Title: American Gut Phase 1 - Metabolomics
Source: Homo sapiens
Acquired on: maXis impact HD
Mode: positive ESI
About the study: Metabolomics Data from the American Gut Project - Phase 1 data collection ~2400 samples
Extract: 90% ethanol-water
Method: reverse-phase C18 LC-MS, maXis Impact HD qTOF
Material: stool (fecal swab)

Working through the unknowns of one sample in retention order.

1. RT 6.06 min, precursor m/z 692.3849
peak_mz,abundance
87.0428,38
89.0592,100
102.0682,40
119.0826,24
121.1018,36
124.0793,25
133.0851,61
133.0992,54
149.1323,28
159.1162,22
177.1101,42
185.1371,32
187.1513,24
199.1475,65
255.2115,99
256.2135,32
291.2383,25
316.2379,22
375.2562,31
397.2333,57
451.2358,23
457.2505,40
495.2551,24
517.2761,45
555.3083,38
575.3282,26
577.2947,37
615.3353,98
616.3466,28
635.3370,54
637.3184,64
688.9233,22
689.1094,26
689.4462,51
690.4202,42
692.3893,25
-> Best ion formula, uncertain: C33H58NO14+. A better scan would help confirm this.

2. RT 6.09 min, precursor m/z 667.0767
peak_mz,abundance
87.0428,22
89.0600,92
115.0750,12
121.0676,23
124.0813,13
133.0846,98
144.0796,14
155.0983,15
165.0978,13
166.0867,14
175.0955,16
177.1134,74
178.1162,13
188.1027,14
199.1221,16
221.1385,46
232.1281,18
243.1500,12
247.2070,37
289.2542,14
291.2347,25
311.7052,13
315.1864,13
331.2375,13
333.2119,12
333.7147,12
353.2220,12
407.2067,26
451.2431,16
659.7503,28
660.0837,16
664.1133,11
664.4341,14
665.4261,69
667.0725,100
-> Small ions: 115.0750 C6H11O2+, 89.0600 C4H9O2+. Possible markers: 89.0600 (polyethylene glycol unit).

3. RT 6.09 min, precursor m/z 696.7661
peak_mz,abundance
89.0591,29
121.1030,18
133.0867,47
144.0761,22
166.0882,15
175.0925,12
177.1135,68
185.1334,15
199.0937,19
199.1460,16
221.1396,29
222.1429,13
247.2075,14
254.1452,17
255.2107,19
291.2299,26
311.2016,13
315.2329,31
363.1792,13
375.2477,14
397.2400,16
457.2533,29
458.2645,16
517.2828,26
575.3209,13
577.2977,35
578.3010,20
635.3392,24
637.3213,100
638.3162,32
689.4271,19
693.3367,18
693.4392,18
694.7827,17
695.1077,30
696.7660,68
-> Small ions: 144.0761 C5H10N3O2+, 89.0591 C4H9O2+. Possible markers: 89.0591 (polyethylene glycol unit).

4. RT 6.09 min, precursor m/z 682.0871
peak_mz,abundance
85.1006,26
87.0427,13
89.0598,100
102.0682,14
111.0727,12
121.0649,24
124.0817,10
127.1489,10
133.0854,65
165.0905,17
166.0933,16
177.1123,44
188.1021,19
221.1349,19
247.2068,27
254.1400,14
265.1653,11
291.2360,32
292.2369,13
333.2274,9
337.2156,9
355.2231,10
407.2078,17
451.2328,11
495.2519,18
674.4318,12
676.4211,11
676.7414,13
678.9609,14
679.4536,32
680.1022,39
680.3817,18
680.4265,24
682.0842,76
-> Small ions: 133.0854 C6H13O3+, 121.0649 C8H9O+, 89.0598 C4H9O2+, 85.1006 C6H13+. Possible markers: 133.0854 (polyethylene glycol unit), 89.0598 (polyethylene glycol unit).

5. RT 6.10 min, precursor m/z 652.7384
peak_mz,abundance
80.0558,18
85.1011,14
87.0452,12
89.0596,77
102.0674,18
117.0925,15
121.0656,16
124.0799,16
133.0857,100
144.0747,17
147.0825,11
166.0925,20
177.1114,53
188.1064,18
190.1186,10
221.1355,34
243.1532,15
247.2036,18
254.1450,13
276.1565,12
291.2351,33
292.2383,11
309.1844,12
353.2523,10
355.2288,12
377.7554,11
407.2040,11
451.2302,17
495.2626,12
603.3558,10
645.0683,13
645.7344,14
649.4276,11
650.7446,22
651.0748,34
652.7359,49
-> Small ions: 133.0857 C6H13O3+, 89.0596 C4H9O2+, 85.1011 C6H13+. Possible markers: 133.0857 (polyethylene glycol unit), 89.0596 (polyethylene glycol unit).

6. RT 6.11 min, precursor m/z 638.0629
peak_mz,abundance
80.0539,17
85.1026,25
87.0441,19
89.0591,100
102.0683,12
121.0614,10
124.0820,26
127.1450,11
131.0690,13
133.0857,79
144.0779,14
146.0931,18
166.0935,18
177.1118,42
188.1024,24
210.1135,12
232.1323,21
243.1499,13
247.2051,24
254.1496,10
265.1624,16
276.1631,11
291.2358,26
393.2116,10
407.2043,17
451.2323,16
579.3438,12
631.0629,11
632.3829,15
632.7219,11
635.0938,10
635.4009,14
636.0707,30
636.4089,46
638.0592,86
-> Small ions: 133.0857 C6H13O3+, 89.0591 C4H9O2+, 87.0441 C4H7O2+. Possible markers: 133.0857 (polyethylene glycol unit), 89.0591 (polyethylene glycol unit).

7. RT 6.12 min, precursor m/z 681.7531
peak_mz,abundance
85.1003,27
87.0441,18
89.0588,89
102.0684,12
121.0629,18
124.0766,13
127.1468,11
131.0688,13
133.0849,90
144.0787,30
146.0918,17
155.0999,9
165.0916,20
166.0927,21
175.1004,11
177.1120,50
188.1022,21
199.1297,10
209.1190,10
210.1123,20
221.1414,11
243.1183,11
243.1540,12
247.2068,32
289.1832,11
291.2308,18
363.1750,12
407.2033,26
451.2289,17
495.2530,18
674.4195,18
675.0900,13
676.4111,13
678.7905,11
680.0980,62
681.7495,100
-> Small ions: 146.0918 C5H12N3O2+, 89.0588 C4H9O2+, 87.0441 C4H7O2+, 85.1003 C6H13+. Possible markers: 89.0588 (polyethylene glycol unit).

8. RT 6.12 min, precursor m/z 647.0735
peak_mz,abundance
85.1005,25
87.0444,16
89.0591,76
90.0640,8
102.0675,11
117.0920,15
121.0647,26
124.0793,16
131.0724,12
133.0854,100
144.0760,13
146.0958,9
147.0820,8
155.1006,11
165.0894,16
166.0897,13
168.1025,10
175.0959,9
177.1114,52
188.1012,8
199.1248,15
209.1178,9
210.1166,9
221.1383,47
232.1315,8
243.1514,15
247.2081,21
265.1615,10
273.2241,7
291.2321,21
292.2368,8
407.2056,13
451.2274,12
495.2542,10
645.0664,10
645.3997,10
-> Small ions: 146.0958 C10H12N+, 144.0760 C5H10N3O2+, 133.0854 C6H13O3+, 121.0647 C8H9O+, 89.0591 C4H9O2+, 87.0444 C4H7O2+, 85.1005 C6H13+. Possible markers: 133.0854 (polyethylene glycol unit), 89.0591 (polyethylene glycol unit).

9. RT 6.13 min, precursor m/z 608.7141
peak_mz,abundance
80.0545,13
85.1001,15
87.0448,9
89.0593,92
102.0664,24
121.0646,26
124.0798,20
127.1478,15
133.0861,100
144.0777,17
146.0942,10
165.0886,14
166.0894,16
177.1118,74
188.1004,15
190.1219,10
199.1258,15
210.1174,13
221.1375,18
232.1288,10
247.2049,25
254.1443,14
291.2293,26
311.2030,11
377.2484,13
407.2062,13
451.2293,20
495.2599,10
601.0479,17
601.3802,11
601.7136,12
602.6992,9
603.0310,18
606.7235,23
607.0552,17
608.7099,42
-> Small ions: 133.0861 C6H13O3+, 127.1478 C9H19+, 121.0646 C8H9O+, 89.0593 C4H9O2+. Possible markers: 133.0861 (polyethylene glycol unit), 89.0593 (polyethylene glycol unit).

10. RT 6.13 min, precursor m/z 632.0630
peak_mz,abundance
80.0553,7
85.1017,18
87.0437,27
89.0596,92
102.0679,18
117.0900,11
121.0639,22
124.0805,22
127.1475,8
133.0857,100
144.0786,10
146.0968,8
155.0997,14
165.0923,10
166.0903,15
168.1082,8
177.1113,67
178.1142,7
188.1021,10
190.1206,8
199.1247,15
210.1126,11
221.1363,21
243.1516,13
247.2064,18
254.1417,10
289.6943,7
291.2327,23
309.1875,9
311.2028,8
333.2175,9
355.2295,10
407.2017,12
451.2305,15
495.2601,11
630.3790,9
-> Small ions: 133.0857 C6H13O3+, 127.1475 C9H19+, 89.0596 C4H9O2+, 87.0437 C4H7O2+. Possible markers: 133.0857 (polyethylene glycol unit), 89.0596 (polyethylene glycol unit).

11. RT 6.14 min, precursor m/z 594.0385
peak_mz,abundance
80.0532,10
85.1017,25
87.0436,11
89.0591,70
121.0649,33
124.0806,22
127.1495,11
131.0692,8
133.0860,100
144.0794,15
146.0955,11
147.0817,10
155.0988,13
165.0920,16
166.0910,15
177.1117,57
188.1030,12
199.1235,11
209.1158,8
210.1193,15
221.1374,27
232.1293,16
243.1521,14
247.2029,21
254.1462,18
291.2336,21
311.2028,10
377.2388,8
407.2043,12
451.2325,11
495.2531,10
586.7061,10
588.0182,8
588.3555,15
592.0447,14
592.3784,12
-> Small ions: 146.0955 C10H12N+, 133.0860 C6H13O3+, 121.0649 C8H9O+, 89.0591 C4H9O2+, 87.0436 C4H7O2+. Possible markers: 133.0860 (polyethylene glycol unit), 89.0591 (polyethylene glycol unit).

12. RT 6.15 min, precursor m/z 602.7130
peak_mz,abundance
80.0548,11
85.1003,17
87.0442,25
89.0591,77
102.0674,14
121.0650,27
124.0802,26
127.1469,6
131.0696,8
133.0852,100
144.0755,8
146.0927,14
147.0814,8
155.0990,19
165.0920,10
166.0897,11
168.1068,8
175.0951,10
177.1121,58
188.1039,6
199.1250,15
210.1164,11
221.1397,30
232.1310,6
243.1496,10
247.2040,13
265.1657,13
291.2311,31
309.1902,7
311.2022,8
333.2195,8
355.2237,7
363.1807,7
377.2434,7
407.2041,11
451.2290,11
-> Small ions: 133.0852 C6H13O3+, 131.0696 C6H11O3+, 121.0650 C8H9O+, 89.0591 C4H9O2+, 87.0442 C4H7O2+, 85.1003 C6H13+. Possible markers: 133.0852 (polyethylene glycol unit), 89.0591 (polyethylene glycol unit).

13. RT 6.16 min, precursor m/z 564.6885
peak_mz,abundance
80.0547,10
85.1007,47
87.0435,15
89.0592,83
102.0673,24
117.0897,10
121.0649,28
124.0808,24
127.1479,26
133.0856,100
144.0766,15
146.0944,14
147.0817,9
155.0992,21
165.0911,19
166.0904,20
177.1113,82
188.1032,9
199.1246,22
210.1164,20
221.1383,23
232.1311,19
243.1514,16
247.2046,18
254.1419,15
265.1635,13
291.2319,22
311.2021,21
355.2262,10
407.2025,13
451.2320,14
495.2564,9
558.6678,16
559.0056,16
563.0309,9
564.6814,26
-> Small ions: 165.0911 C10H13O2+, 133.0856 C6H13O3+, 127.1479 C9H19+, 121.0649 C8H9O+, 89.0592 C4H9O2+, 87.0435 C4H7O2+, 85.1007 C6H13+. Possible markers: 133.0856 (polyethylene glycol unit), 89.0592 (polyethylene glycol unit).

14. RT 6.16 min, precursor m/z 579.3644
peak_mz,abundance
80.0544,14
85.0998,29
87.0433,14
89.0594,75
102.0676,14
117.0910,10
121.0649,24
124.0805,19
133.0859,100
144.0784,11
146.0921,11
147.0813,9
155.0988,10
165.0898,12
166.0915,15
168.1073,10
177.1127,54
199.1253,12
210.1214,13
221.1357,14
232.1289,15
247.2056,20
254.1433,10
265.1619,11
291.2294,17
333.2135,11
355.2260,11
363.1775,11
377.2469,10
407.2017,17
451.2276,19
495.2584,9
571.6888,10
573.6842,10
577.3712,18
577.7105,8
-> Small ions: 146.0921 C5H12N3O2+, 133.0859 C6H13O3+, 121.0649 C8H9O+, 117.0910 C6H13O2+, 89.0594 C4H9O2+, 87.0433 C4H7O2+. Possible markers: 133.0859 (polyethylene glycol unit), 89.0594 (polyethylene glycol unit).

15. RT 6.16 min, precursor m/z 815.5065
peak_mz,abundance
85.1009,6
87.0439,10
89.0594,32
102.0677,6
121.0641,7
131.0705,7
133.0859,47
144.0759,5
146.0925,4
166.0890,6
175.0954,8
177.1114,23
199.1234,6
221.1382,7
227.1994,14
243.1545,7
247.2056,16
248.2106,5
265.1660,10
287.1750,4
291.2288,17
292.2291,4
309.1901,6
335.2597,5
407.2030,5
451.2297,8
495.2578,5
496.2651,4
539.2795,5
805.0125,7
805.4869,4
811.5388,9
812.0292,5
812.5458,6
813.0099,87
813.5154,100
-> Small ions: 144.0759 C5H10N3O2+, 133.0859 C6H13O3+, 131.0705 C6H11O3+, 89.0594 C4H9O2+, 87.0439 C4H7O2+, 85.1009 C6H13+. Possible markers: 133.0859 (polyethylene glycol unit), 89.0594 (polyethylene glycol unit).

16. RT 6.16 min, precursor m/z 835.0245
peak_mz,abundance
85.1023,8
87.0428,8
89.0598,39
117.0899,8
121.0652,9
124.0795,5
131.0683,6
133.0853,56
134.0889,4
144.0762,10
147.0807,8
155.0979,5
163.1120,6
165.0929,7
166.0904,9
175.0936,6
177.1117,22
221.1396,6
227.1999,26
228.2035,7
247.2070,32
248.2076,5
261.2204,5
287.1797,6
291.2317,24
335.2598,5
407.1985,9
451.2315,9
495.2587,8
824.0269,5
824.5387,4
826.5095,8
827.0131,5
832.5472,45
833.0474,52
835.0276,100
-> Small ions: 144.0762 C5H10N3O2+, 133.0853 C6H13O3+, 89.0598 C4H9O2+. Possible markers: 133.0853 (polyethylene glycol unit), 89.0598 (polyethylene glycol unit).
